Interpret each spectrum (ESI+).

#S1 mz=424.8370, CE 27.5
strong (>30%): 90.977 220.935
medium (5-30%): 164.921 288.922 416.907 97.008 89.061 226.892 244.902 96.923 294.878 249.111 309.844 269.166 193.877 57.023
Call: Reads as inorganic or metal-containing ion. Estimated probability 0.80. The spectrum may be mixed. It comes off at 2071 s.

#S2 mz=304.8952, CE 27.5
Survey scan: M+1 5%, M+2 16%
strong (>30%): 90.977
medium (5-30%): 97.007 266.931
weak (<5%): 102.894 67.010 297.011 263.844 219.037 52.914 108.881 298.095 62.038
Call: Reads as inorganic or metal-containing ion. Estimated probability 0.65. It comes off at 2072 s.

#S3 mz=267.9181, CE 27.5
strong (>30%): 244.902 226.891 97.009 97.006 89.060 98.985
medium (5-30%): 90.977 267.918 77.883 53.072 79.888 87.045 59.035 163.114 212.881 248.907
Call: Reads as inorganic or metal-containing ion. A better scan would help confirm this. Estimated probability 0.78. The spectrum may be mixed. It comes off at 2072 s.

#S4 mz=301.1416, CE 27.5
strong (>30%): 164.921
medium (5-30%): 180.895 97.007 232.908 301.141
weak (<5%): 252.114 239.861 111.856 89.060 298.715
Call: Composition C16H22NaO4+; not identified further. This ion alone may not settle the call. Some main peaks are unassigned, so the spectrum may be mixed. The spectrum may be mixed. It comes off at 2073 s.

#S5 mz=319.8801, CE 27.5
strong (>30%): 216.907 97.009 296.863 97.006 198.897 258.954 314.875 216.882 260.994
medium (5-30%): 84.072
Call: Reads as inorganic or metal-containing ion. Estimated probability 0.80. The spectrum may be mixed. It comes off at 2074 s.

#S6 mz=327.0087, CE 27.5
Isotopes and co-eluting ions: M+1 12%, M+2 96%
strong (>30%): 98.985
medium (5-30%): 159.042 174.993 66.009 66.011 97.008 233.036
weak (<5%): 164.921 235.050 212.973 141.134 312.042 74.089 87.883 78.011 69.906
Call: Ion formula probably C9H19Cl3O4P+. It comes off at 2075 s.

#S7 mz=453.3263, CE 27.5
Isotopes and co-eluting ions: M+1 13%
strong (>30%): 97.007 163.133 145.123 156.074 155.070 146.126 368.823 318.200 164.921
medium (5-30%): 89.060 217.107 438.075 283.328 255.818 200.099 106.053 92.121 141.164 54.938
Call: Composition C22H46NO8+; not identified further. What was isolated is the M+1 isotope of that ion. It comes off at 2076 s.

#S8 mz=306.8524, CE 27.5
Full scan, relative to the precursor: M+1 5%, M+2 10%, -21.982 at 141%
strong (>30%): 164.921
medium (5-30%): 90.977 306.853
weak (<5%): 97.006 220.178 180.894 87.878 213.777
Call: Reads as inorganic or metal-containing ion. Estimated probability 0.80. It comes off at 2077 s.

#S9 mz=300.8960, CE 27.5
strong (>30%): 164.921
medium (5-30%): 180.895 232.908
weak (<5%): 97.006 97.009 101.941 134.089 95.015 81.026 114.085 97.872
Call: Reads as inorganic or metal-containing ion. Estimated probability 0.80. The spectrum may be mixed. It comes off at 2077 s.

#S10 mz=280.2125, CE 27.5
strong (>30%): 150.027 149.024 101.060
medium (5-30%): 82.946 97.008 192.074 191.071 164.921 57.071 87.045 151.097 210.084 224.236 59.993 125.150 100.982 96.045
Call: Ion formula probably C13H30NO5+. The spectrum may be mixed. It comes off at 2078 s.

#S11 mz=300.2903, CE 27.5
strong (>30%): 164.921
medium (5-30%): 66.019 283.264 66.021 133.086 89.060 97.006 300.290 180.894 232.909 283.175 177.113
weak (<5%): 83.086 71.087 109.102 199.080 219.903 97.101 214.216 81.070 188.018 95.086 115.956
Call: Ion formula probably C18H38NO2+. Some main peaks are unassigned, so the spectrum may be mixed. The spectrum may be mixed. It comes off at 2078 s.

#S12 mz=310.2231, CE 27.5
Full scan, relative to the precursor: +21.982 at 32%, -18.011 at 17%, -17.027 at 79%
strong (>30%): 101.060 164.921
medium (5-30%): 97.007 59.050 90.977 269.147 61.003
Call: Small ions: 101.060 C5H9O2+, 59.050 C3H7O+. It comes off at 2078 s.

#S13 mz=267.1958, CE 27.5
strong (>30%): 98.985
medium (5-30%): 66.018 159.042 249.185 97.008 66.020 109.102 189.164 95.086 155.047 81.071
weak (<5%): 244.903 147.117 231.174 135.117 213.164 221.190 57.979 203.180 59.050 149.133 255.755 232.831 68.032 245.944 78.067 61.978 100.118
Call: Ion C16H27O3+, likely [M+H]+ of C16H26O3; structure open. Some main peaks are unassigned, so the spectrum may be mixed. The spectrum may be mixed. It comes off at 2079 s.

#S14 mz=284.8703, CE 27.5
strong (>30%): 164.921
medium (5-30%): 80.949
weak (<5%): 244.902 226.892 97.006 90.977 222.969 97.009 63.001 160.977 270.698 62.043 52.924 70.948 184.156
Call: Reads as inorganic or metal-containing ion. Estimated probability 0.80. The spectrum may be mixed. It comes off at 2080 s.

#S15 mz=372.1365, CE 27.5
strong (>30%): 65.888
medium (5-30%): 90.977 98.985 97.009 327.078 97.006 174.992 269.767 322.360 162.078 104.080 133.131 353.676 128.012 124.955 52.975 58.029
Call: Small ions: 162.078 C7H8N5+, 58.029 C2H4NO+. The spectrum may be mixed. It comes off at 2081 s.

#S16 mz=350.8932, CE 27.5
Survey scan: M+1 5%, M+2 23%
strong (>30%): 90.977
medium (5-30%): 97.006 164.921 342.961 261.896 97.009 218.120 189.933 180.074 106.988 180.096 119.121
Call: Reads as inorganic or metal-containing ion. A better scan would help confirm this. Estimated probability 0.78. It comes off at 2083 s.

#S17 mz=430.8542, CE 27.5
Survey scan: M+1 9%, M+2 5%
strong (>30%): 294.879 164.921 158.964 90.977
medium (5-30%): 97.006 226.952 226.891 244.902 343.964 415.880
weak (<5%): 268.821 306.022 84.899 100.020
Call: Reads as inorganic or metal-containing ion. Estimated probability 0.80. It comes off at 2083 s.

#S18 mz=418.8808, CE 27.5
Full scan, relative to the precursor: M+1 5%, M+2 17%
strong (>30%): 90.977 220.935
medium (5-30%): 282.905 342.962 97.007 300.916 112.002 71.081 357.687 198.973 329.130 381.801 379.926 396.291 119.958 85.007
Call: Reads as inorganic or metal-containing ion. Estimated probability 0.80. It comes off at 2084 s.

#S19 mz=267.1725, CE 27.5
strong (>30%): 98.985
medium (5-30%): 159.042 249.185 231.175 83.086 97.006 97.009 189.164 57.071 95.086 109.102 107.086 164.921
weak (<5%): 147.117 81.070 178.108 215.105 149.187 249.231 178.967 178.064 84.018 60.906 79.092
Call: Ion formula probably C12H28O4P+. Estimated probability 0.70. The spectrum may be mixed. It comes off at 2084 s.
Chance of each structure for C12H27O4P [M+H]+: Tributyl phosphate, CCCCOP(=O)(OCCCC)OCCCC: 33%; Triisobutyl phosphate, CC(C)COP(=O)(OCC(C)C)OCC(C)C: 11%; none of these: 56%
Peak assignments: 57.071 C4H9+; 81.070 C6H9+; 83.086 C6H11+; 95.086 C7H11+; 97.006 CH6O3P+; 98.985 H4O4P+; 107.086 C8H11+; 109.102 C8H13+; 147.117 C11H15+

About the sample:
Sample origin: Homo sapiens
Instrument: Thermo Q Exactive Orbitrap
Sample metadata: extract: hexane phase; treatment: adipogenic differentiation cocktail; time: day 12; strain: TERT-hWA; material: Adipocyte spheroids; method: hexane phase; reversed phase C18; positive mode
Study: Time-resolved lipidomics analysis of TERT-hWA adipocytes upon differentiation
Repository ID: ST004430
